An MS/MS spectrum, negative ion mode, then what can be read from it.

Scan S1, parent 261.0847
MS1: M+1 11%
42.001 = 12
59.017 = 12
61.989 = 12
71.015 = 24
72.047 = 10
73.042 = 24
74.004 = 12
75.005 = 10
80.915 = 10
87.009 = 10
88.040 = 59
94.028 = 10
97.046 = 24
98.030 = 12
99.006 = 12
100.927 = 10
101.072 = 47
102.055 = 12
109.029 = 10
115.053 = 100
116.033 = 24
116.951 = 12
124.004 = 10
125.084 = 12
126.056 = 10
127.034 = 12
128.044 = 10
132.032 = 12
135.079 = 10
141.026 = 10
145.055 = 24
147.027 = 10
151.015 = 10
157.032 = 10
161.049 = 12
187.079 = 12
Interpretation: Low-mass fragments fit 102.055 C4H8NO2-, 101.072 C4H9N2O-, 88.040 C3H6NO2-, 87.009 C3H3O3-, 73.042 C2H5N2O-, 72.047 C3H6NO-, 71.015 C3H3O2-. Formula candidates: C6H18N2O7P-, score 0.08. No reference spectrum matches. Elutes at 6.4 min.

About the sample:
Species: Haliotis discus hannai
Mass spectrometer: ABI Sciex 5600 TripleTOF
Sample metadata: method: negative ion mode, HILIC; treatment: 31 °C acute heat for 3 hours; material: hepatopancreas; acclimation: 30 °C for 62 days; heat exposure: group H exposure to 31°C for 3hours; chromatography: HILIC; Acquity UPLC BEH Amide (100 x 2.1mm, 1.7µm)
Data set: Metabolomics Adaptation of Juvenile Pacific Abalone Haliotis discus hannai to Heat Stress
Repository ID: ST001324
